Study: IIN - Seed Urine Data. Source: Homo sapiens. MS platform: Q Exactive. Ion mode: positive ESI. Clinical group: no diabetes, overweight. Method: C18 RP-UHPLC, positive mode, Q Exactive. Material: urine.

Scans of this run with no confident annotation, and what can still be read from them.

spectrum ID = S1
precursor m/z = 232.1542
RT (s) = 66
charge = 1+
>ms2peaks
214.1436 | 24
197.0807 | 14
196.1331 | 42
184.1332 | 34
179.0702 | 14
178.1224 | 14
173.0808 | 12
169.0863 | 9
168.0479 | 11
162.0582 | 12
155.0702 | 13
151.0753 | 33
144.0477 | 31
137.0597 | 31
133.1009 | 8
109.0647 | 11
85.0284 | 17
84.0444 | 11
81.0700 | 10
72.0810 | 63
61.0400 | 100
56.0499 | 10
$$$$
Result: Composition C11H22NO4+; not identified further.
Peaks: 56.0499 C3H6N+; 72.0810 C4H10N+; 81.0700 C6H9+; 84.0444 C4H6NO+; 85.0284 C4H5O2+; 109.0647 C7H9O+; 133.1009 C10H13+; 137.0597 C8H9O2+; 151.0753 C9H11O2+; 155.0702 C8H11O3+; 169.0863 C9H13O3+; 173.0808 C8H13O4+; 178.1224 C11H16NO+; 184.1332 C10H18NO2+; 196.1331 C11H18NO2+; 214.1436 C11H20NO3+

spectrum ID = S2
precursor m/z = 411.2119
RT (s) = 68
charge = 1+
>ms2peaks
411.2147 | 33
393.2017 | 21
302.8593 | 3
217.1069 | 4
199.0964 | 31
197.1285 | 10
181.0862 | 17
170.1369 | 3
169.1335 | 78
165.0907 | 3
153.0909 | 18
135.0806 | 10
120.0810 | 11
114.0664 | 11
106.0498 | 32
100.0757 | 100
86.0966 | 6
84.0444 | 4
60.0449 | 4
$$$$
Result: Precursor loses H2O to 393.2017. Candidate ion formulas, none certain: C20H31N2O7+, score 0.81. The first would be C20H30N2O7 as [M+H]+. Under C20H31N2O7+: peaks explained: 393.2017 C20H29N2O6+, 199.0964 C10H15O4+, 197.1285 C10H17N2O2+, 181.0862 C10H13O3+, 169.1335 C9H17N2O+, 153.0909 C9H13O2+, 135.0806 C9H11O+, 120.0810 C8H10N+, 106.0498 C3H8NO3+, 100.0757 C5H10NO+, 86.0966 C5H12N+.

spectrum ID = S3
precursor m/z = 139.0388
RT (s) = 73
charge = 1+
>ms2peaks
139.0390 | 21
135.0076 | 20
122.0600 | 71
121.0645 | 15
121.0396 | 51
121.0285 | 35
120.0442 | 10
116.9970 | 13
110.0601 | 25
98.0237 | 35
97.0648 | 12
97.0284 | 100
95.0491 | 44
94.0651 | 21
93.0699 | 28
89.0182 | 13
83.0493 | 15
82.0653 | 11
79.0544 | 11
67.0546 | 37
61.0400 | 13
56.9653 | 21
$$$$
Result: C7H7O3+; most likely C7H6O3 as [M+H]+. No structure assigned.

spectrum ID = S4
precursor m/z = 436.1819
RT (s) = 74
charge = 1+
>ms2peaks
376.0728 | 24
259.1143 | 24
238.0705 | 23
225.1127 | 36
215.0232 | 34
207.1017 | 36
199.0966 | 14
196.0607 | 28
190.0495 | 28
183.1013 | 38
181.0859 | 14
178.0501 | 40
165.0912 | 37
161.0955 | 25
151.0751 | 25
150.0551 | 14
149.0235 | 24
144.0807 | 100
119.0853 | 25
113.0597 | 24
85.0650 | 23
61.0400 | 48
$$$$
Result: Tentative composition C18H30NO11+. A better scan would help confirm this.
Peaks: 85.0650 C5H9O+; 113.0597 C6H9O2+; 119.0853 C9H11+; 149.0235 C8H5O3+; 150.0551 C8H8NO2+; 151.0751 C9H11O2+; 161.0955 C11H13O+; 165.0912 C10H13O2+; 178.0501 C9H8NO3+; 181.0859 C10H13O3+; 183.1013 C10H15O3+; 190.0495 C10H8NO3+; 196.0607 C9H10NO4+; 199.0966 C10H15O4+; 207.1017 C12H15O3+; 225.1127 C12H17O4+; 238.0705 C11H12NO5+

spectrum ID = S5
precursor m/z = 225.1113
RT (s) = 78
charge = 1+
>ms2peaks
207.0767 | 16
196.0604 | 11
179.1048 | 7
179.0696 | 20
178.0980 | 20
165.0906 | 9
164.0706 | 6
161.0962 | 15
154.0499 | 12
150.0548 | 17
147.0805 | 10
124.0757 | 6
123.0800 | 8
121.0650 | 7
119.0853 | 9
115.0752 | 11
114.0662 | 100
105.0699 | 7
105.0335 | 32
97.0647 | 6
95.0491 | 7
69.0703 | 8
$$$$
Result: Tentative composition C12H17O4+. Possibly formed in the source.

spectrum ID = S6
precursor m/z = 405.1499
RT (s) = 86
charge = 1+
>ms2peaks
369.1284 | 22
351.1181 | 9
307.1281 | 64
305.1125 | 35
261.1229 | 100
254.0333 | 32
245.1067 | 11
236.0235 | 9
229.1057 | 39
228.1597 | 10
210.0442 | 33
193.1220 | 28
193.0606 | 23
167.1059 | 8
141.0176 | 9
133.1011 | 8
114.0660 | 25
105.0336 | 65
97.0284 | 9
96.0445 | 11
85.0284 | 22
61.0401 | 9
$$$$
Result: Tentative composition C16H25N2O10+. This ion alone may not settle the call.
Peaks: 85.0284 C4H5O2+; 96.0445 C5H6NO+; 97.0284 C5H5O2+; 105.0336 C7H5O+; 133.1011 C10H13+; 141.0176 C6H5O4+; 167.1059 C10H15O2+; 193.0606 C9H9N2O3+; 193.1220 C12H17O2+; 228.1597 C12H22NO3+; 261.1229 C14H17N2O3+; 305.1125 C15H17N2O5+; 307.1281 C15H19N2O5+; 351.1181 C16H19N2O7+; 369.1284 C16H21N2O8+

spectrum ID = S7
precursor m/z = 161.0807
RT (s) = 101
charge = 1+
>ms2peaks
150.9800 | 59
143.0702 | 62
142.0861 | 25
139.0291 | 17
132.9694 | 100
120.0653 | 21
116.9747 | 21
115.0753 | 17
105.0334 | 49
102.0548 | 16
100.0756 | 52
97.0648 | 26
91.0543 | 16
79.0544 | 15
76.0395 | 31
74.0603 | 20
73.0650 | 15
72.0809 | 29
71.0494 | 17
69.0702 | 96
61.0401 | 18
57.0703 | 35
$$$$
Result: C7H13O4+; most likely C7H12O4 as [M+H]+. No structure assigned. Some main peaks are unassigned, so the spectrum may be mixed.

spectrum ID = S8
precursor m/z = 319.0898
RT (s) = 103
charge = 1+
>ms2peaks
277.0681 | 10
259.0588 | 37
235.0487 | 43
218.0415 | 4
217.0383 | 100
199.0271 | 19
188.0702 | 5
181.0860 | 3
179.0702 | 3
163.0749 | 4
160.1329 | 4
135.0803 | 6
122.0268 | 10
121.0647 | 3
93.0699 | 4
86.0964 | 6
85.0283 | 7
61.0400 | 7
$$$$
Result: Small ions: 135.0803 C9H11O+, 86.0964 C5H12N+, 85.0283 C4H5O2+.

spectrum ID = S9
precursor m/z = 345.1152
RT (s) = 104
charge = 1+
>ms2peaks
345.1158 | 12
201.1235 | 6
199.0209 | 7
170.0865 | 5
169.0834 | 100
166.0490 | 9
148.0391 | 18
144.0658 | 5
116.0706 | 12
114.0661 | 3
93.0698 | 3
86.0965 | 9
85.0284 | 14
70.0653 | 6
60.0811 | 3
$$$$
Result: Tentative composition C13H22NaO9+.
Peaks: 85.0284 C4H5O2+; 169.0834 C7H14NaO3+; 199.0209 C6H8NaO6+; 345.1158 precursor

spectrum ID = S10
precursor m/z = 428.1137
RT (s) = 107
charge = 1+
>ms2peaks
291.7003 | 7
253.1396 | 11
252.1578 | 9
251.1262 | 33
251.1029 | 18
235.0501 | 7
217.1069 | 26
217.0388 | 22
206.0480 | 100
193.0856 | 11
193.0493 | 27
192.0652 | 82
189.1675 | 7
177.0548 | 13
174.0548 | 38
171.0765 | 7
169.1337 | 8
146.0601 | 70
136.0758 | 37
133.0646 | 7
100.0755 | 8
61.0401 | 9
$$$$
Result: Small ions: 171.0765 C7H11N2O3+, 169.1337 C9H17N2O+, 136.0758 C8H10NO+. Commonly read as 136.0758 (tyrosine immonium), though other structures fit.

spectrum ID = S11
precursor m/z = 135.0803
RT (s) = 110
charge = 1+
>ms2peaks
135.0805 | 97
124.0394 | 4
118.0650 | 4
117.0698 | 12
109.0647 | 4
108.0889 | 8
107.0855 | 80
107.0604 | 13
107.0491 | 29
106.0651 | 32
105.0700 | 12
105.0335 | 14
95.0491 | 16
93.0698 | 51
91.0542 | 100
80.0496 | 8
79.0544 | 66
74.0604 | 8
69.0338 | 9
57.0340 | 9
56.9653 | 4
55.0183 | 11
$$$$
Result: Composition C9H11O+; not identified further. A better scan would help confirm this.
Peaks: 55.0183 C3H3O+; 57.0340 C3H5O+; 69.0338 C4H5O+; 79.0544 C6H7+; 91.0542 C7H7+; 93.0698 C7H9+; 95.0491 C6H7O+; 105.0335 C7H5O+; 105.0700 C8H9+; 107.0491 C7H7O+; 107.0855 C8H11+; 109.0647 C7H9O+; 117.0698 C9H9+; 135.0805 precursor

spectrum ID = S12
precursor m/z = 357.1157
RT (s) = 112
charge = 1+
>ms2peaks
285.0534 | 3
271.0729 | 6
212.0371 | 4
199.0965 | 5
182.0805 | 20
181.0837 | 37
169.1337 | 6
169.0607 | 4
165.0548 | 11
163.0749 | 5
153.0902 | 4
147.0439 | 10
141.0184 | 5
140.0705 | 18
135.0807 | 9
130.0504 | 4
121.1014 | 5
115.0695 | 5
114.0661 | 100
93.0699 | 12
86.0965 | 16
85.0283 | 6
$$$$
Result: Precursor loses C6H8O6 to 181.0837. Small ions: 141.0184 C6H5O4+, 140.0705 C7H10NO2+, 135.0807 C9H11O+, 114.0661 C4H8N3O+, 93.0699 C7H9+, 86.0965 C5H12N+, 85.0283 C4H5O2+. Commonly read as 86.0965 (leucine or isoleucine immonium), though other structures fit. Candidate ion formulas, none certain: C12H17N6O7+, score 0.13.

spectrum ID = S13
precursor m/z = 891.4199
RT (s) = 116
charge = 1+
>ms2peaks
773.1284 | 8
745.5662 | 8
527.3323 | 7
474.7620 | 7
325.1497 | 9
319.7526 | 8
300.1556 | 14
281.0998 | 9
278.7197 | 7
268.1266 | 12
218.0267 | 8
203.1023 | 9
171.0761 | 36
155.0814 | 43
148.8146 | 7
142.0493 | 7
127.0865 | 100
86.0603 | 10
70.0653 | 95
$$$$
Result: Small ions: 171.0761 C7H11N2O3+, 155.0814 C7H11N2O2+, 142.0493 C6H8NO3+, 127.0865 C6H11N2O+, 86.0603 C4H8NO+, 70.0653 C4H8N+. Commonly read as 70.0653 (proline immonium), though other structures fit.

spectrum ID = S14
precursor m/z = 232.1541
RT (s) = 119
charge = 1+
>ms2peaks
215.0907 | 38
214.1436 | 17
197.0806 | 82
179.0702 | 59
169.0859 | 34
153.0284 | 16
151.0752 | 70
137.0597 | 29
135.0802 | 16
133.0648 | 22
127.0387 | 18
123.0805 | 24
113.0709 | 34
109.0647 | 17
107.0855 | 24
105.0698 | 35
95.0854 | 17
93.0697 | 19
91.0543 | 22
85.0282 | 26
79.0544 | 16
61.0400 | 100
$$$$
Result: Composition C11H22NO4+; not identified further. Likely class: Carboxylic acids and derivatives. A better scan would help confirm this.
Peaks: 79.0544 C6H7+; 85.0282 C4H5O2+; 91.0543 C7H7+; 93.0697 C7H9+; 95.0854 C7H11+; 105.0698 C8H9+; 107.0855 C8H11+; 109.0647 C7H9O+; 123.0805 C8H11O+; 127.0387 C6H7O3+; 133.0648 C9H9O+; 135.0802 C9H11O+; 137.0597 C8H9O2+; 151.0752 C9H11O2+; 169.0859 C9H13O3+; 214.1436 C11H20NO3+

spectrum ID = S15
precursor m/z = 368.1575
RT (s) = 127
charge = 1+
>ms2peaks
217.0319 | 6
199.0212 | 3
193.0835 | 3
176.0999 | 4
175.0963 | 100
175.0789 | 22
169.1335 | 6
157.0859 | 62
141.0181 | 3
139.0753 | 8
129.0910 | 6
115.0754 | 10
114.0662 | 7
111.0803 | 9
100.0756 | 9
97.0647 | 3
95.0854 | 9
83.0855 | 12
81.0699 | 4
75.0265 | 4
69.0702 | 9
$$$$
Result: Small ions: 169.1335 C9H17N2O+, 157.0859 C8H13O3+, 129.0910 C7H13O2+, 115.0754 C6H11O2+, 114.0662 C4H8N3O+, 111.0803 C7H11O+, 100.0756 C5H10NO+, 95.0854 C7H11+, 83.0855 C6H11+, 69.0702 C5H9+. Candidate ion formulas, none certain: C13H27N3O7P+, score 0.18.
